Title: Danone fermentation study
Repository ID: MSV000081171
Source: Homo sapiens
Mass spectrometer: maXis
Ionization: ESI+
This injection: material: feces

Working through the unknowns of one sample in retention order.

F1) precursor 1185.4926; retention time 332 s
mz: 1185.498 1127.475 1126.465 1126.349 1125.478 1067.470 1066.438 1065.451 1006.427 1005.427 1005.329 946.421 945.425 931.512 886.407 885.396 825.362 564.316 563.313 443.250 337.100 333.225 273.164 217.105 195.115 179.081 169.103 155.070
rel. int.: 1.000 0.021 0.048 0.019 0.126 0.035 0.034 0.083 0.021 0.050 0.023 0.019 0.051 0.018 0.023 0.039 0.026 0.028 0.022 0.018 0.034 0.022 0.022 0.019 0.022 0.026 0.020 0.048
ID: Mass differences fit C6H12O6 to 1005.427. Small ions: 155.070 C8H11O3+.

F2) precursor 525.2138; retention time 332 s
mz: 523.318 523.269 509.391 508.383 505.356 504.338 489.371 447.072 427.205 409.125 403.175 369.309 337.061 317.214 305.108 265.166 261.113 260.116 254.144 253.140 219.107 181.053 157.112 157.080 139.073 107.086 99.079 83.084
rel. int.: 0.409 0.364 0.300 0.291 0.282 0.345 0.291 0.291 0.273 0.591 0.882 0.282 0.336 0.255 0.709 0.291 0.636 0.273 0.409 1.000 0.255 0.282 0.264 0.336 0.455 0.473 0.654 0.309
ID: Small ions: 107.086 C8H11+.

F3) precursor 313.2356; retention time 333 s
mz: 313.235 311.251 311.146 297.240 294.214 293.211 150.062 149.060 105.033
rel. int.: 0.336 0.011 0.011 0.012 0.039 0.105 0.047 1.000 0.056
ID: Tentative composition C16H34NaO4+. Another ion of the same compound would help confirm this.

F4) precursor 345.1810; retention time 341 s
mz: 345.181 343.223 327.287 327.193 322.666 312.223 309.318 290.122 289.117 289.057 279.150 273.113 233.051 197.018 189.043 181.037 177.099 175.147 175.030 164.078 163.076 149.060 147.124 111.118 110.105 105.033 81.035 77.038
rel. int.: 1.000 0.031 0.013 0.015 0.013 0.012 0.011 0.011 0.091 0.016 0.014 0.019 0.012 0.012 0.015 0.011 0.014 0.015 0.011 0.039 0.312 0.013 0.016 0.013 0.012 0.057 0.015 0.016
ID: C19H25N2O4+; most likely C19H24N2O4 as [M+H]+. No structure assigned. Confidence 0.77.
Assigned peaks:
- m/z 77.038 C6H5+
- m/z 105.033 C7H5O+
- m/z 111.118 C8H15+
- m/z 149.060 C9H9O2+
- m/z 163.076 C10H11O2+
- m/z 279.150 C18H19N2O+ loss of CH6O3
- m/z 345.181 C19H25N2O4+ (precursor)

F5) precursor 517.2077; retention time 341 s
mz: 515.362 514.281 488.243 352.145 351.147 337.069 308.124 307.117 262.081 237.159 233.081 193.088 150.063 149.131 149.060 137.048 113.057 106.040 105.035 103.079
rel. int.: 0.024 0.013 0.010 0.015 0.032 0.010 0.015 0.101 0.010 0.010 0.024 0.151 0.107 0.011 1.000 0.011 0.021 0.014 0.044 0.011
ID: Tentative composition C27H33O10+. This scan alone may not settle the call. Confidence 0.76.
Assigned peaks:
- m/z 149.060 C9H9O2+
- m/z 307.117 C16H19O6+

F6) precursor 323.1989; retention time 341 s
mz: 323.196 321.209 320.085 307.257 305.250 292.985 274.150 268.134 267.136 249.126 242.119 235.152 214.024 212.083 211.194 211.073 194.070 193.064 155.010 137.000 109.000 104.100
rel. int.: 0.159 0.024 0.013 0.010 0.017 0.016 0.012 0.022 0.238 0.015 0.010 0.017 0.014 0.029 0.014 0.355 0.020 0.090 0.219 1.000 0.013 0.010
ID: Likely butyl 3-dibutoxyphosphorylpropanoate, CCCCOC(=O)CCP(=O)(OCCCC)OCCCC (C15H31O5P, [M+H]+). Likely class: Organic phosphonic acids and derivatives. Confidence 0.72.
Assigned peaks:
- m/z 137.000 C3H6O4P+
- m/z 155.010 C3H8O5P+
- m/z 211.073 C7H16O5P+
- m/z 267.136 C11H24O5P+ loss of C4H8
- m/z 323.196 C15H32O5P+ (precursor)
Ranked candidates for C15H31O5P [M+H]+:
- butyl 3-dibutoxyphosphorylpropanoate, CCCCOC(=O)CCP(=O)(OCCCC)OCCCC (72%)
- other (28%)

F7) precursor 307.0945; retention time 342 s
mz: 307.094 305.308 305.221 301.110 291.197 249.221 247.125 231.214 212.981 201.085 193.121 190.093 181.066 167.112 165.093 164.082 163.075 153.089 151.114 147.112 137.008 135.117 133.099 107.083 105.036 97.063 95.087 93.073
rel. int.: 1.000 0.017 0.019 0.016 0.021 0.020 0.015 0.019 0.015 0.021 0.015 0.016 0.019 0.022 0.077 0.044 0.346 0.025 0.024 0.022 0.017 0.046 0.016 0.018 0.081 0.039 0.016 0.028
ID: Tentative composition C17H16NaO4+. This scan alone may not settle the call. Confidence 0.84.
Assigned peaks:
- m/z 163.075 C10H11O2+
- m/z 307.094 C17H16NaO4+ (precursor)
Ranked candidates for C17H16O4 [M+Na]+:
- Flavokawain b, COc1cc(O)c(C(=O)C=Cc2ccccc2)c(OC)c1 (19%)
- Comptonin, COc1c(C)c(O)cc2c1C(=O)CC(c1ccccc1)O2 (4%)
- COc1cc(O)c2c(c1C)OC(c1ccccc1)CC2=O (4%)
- COc1cc2c(c(O)c1C)C(=O)CC(c1ccccc1)O2 (3%)
- 7-hydroxy-5-methoxy-8-methylflavanone, COc1cc(O)c(C)c2c1C(=O)CC(c1ccccc1)O2 (3%)
- other (67%)

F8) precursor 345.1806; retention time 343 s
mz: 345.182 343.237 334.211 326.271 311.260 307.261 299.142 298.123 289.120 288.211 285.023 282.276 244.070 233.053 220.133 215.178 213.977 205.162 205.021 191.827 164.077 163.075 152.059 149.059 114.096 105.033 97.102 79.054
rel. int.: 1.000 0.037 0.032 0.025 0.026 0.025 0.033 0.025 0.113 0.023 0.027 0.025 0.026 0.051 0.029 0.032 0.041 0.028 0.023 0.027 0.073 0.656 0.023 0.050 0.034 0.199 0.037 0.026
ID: C19H25N2O4+; most likely C19H24N2O4 as [M+H]+. No structure assigned. Confidence 0.76.
Assigned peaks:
- m/z 105.033 C7H5O+
- m/z 149.059 C9H9O2+
- m/z 163.075 C10H11O2+
- m/z 220.133 C13H18NO2+
- m/z 345.182 C19H25N2O4+ (precursor)

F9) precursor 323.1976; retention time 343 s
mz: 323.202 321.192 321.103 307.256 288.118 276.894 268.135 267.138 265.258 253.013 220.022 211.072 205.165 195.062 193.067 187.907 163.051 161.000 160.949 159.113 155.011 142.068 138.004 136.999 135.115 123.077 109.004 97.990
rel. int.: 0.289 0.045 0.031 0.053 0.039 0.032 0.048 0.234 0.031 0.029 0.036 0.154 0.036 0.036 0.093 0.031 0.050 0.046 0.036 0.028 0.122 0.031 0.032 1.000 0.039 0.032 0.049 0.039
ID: Tentative composition C15H32O5P+. This scan alone may not settle the call. Confidence 0.67.
Assigned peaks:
- m/z 136.999 C3H6O4P+
- m/z 155.011 C3H8O5P+
- m/z 163.051 C6H12O3P+
- m/z 211.072 C7H16O5P+
- m/z 323.202 C15H32O5P+ (precursor)
Ranked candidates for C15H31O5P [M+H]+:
- (1-dodecoxy-1-oxopropan-2-yl)phosphonic acid, CCCCCCCCCCCCOC(=O)C(C)P(=O)(O)O (16%)
- butyl 3-dibutoxyphosphorylpropanoate, CCCCOC(=O)CCP(=O)(OCCCC)OCCCC (4%)
- (3-dodecoxy-3-oxopropyl)phosphonic acid, CCCCCCCCCCCCOC(=O)CCP(=O)(O)O (3%)
- butyl 3-[bis[(2-methylpropan-2-yl)oxy]phosphoryl]propanoate, CCCCOC(=O)CCP(=O)(OC(C)(C)C)OC(C)(C)C (3%)
- other (74%)

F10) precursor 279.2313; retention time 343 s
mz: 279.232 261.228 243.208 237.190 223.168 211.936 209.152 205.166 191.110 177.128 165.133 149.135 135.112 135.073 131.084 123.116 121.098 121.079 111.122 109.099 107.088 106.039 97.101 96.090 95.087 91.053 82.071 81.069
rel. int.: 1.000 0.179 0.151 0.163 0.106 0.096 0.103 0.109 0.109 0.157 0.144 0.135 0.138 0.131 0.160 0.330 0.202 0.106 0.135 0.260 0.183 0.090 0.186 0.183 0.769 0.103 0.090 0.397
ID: Mass differences fit C4H8 to 223.168. Small ions: 97.101 C7H13+.

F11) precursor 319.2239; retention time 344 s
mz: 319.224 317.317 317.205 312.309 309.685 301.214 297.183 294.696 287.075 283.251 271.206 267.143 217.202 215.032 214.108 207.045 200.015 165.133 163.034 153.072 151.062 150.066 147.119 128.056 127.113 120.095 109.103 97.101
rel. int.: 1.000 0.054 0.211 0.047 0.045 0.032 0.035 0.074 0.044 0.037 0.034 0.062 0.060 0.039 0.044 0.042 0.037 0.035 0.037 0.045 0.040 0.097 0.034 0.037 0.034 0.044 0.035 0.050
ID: Tentative composition C18H32NaO3+. This scan alone may not settle the call.

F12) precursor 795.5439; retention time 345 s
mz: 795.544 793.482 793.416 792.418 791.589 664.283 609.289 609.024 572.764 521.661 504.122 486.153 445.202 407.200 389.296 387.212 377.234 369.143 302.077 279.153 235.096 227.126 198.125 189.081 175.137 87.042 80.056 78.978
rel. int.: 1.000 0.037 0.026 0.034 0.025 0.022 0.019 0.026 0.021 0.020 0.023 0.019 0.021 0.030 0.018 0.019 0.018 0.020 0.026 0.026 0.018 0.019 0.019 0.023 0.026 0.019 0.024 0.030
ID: Tentative composition C39H80NaO14+. Another ion of the same compound would help confirm this.

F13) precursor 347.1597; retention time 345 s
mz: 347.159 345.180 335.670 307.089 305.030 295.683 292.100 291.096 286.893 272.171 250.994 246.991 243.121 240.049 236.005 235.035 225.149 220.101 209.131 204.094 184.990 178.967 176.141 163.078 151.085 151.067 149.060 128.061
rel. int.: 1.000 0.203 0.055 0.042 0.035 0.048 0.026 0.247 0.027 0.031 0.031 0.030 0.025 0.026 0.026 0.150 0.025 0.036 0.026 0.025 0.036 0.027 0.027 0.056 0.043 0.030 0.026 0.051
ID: Tentative composition C14H29NaO6P+.

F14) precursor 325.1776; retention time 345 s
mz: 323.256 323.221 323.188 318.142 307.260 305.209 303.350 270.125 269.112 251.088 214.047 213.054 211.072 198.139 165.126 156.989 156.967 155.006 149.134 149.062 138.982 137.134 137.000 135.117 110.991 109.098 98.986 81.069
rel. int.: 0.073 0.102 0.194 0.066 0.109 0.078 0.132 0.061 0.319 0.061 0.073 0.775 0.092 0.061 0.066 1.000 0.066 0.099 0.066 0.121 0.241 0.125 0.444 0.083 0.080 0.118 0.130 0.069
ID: Tentative composition C14H30O6P+. This scan alone may not settle the call.

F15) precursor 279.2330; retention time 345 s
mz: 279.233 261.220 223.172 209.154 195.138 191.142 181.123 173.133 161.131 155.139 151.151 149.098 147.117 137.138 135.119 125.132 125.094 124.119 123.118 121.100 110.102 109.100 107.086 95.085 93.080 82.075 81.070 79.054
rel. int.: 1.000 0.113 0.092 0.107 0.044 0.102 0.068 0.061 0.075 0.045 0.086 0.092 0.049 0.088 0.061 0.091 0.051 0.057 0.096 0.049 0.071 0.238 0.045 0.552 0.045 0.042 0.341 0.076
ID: Tentative composition C18H31O2+. This scan alone may not settle the call. Confidence 0.88.
Assigned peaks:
- m/z 79.054 C6H7+
- m/z 81.070 C6H9+
- m/z 95.085 C7H11+
- m/z 107.086 C8H11+
- m/z 121.100 C9H13+
- m/z 125.132 C9H17+
- m/z 147.117 C11H15+
- m/z 181.123 C11H17O2+ loss of C7H14
- m/z 195.138 C12H19O2+ loss of C6H12
- m/z 209.154 C13H21O2+ loss of C5H10
- m/z 261.220 C18H29O+ loss of H2O
- m/z 279.233 C18H31O2+ (precursor)

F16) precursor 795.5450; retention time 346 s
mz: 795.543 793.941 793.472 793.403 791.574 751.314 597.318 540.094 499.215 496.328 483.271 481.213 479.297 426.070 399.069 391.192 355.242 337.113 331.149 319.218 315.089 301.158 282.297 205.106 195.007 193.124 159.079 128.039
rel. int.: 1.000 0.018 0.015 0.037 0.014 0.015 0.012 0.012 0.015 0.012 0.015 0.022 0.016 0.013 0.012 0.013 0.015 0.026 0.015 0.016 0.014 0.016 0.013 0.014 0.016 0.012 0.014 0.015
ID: Tentative composition C39H80NaO14+. Another ion of the same compound would help confirm this.

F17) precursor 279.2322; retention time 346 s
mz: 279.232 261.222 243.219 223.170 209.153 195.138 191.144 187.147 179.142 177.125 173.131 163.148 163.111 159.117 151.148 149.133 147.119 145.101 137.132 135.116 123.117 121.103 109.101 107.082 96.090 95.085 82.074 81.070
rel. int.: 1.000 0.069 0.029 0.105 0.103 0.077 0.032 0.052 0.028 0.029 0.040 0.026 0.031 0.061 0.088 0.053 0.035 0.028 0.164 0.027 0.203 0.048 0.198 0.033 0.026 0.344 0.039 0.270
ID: Likely the lipid FA 18:3 (C18H30O2, [M+H]+). Confidence 0.80.
Assigned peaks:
- m/z 81.070 C6H9+
- m/z 95.085 C7H11+
- m/z 109.101 C8H13+
- m/z 123.117 C9H15+
- m/z 137.132 C10H17+
- m/z 145.101 C11H13+
- m/z 149.133 C11H17+
- m/z 151.148 C11H19+
- m/z 163.111 C11H15O+
- m/z 163.148 C12H19+
- m/z 179.142 C12H19O+
- m/z 191.144 C13H19O+ loss of C5H12O
- m/z 195.138 C12H19O2+ loss of C6H12
- m/z 209.153 C13H21O2+ loss of C5H10
- m/z 261.222 C18H29O+ loss of H2O
- m/z 279.232 C18H31O2+ (precursor)

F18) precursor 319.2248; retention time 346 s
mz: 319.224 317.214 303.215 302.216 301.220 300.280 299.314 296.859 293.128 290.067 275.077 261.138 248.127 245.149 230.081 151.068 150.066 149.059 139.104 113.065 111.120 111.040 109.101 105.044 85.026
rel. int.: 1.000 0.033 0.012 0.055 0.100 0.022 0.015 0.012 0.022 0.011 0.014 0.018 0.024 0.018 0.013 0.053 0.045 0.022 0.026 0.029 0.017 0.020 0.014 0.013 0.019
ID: Tentative composition C18H32NaO3+. This scan alone may not settle the call.

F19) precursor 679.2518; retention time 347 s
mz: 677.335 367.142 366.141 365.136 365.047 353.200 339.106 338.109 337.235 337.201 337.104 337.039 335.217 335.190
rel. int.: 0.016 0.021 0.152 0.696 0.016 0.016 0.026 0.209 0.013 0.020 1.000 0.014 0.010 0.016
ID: Tentative composition C38H40NaO10+. Another ion of the same compound would help confirm this. Confidence 0.60.
Assigned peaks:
- m/z 337.104 C18H18NaO5+
- m/z 365.136 C20H22NaO5+
